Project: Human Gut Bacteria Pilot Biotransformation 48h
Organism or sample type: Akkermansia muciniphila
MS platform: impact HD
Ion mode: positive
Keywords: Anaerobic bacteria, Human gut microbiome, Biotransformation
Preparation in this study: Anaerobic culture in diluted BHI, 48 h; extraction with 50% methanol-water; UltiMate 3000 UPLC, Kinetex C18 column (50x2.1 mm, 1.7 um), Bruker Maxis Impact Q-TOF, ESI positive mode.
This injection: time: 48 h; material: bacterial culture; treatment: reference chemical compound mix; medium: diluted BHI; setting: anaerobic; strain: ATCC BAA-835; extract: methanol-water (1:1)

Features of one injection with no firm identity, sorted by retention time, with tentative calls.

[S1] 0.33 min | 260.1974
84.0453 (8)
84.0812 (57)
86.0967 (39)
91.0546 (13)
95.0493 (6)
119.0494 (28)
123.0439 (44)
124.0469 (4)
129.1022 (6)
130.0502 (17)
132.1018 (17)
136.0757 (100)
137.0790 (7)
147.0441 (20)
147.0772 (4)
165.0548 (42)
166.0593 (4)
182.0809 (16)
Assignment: [M+H]+ of C12H25N3O3; a weak lead is Lysyl-Isoleucine, CCC(C)C(NC(=O)C(N)CCCCN)C(=O)O or something close to it. Likely class: Carboxylic acids and derivatives.
Annotated peaks: 84.0453 C4H6NO+ loss of C8H20N2O2; 84.0812 C5H10N+ loss of C7H16N2O3; 86.0967 C5H12N+ loss of C7H14N2O3; 91.0546 C7H7+ loss of C5H19N3O3; 95.0493 C6H7O+ loss of C6H19N3O2; 119.0494 C8H7O+ loss of C4H19N3O2; 123.0439 C7H7O2+ loss of C5H19N3O; 130.0502 C5H8NO3+ loss of C7H18N2; 132.1018 C6H14NO2+ loss of C6H12N2O; 136.0757 C8H10NO+ loss of C4H16N2O2; 147.0772 C5H11N2O3+ loss of C7H15N

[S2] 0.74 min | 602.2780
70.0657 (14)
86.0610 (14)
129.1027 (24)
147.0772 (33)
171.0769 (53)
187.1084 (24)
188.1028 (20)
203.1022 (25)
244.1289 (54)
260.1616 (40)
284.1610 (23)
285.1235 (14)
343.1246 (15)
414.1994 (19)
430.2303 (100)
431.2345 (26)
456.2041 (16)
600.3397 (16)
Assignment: Ion C24H40N7O11+, likely [M+H]+ of C24H39N7O11; structure open. Likely class: Carboxylic acids and derivatives.
Annotated peaks: 70.0657 C4H8N+; 86.0610 C4H8NO+; 147.0772 C5H11N2O3+; 171.0769 C7H11N2O3+; 187.1084 C8H15N2O3+; 188.1028 C7H14N3O3+; 203.1022 C8H15N2O4+; 244.1289 C10H18N3O4+; 284.1610 C13H22N3O4+; 285.1235 C16H17N2O3+; 414.1994 C17H28N5O7+ loss of C7H12N2O4; 430.2303 C18H32N5O7+ loss of C6H8N2O4; 456.2041 C14H30N7O10+ loss of C10H10O

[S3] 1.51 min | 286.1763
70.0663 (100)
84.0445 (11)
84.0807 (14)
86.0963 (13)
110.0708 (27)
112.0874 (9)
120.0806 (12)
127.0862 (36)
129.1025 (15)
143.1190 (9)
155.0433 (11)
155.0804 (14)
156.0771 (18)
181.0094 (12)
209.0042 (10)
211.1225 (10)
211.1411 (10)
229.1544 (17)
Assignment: Ion C13H24N3O4+, likely [M+H]+ of C13H23N3O4; structure open. A better scan would help confirm this.
Ranked candidates for C13H23N3O4 [M+H]+: Gly-Pro-Ile, CCC(C)C(NC(=O)C1CCCN1C(=O)CN)C(=O)O, p=22%; Gly-Pro-Leu, CC(C)CC(NC(=O)C1CCCN1C(=O)CN)C(=O)O, p=5%; something else, p=73%
Annotated peaks: 84.0445 C4H6NO+; 84.0807 C5H10N+; 86.0963 C5H12N+; 110.0708 C5H8N3+ loss of C8H16O4; 112.0874 C5H10N3+ loss of C8H14O4; 120.0806 C8H10N+ loss of C5H14N2O4; 127.0862 C6H11N2O+ loss of C7H13NO3; 143.1190 C7H15N2O+ loss of C6H9NO3; 156.0771 C6H10N3O2+ loss of C7H14O2; 229.1544 C11H21N2O3+ loss of C2H3NO

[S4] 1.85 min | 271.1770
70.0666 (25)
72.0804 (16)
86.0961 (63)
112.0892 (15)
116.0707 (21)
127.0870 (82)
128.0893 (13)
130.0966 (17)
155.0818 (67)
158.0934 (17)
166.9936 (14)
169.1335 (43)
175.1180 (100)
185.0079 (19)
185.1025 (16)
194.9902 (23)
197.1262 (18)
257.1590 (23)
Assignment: Best ion formula, uncertain: C12H23N4O3+. Possibly formed in the source.
Annotated peaks: 72.0804 C4H10N+ loss of C8H13N3O3; 86.0961 C5H12N+ loss of C7H11N3O3; 116.0707 C5H10NO2+ loss of C7H13N3O; 127.0870 C6H11N2O+ loss of C6H12N2O2; 130.0966 C5H12N3O+ loss of C7H11NO2; 155.0818 C7H11N2O2+ loss of C5H12N2O; 158.0934 C6H12N3O2+ loss of C6H11NO; 169.1335 C9H17N2O+ loss of C3H6N2O2; 185.1025 C7H13N4O2+ loss of C5H10O

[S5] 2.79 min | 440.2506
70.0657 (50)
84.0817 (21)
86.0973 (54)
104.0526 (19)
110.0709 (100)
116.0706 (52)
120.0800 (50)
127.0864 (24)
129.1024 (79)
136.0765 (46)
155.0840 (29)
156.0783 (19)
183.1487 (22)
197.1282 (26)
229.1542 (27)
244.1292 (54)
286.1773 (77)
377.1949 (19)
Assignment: Fragments with one fitting formula: 127.0864 C6H11N2O+, 116.0706 C5H10NO2+, 110.0709 C5H8N3+, 70.0657 C4H8N+. Commonly read as 110.0709 (histidine immonium), 70.0657 (proline immonium), though other structures fit.
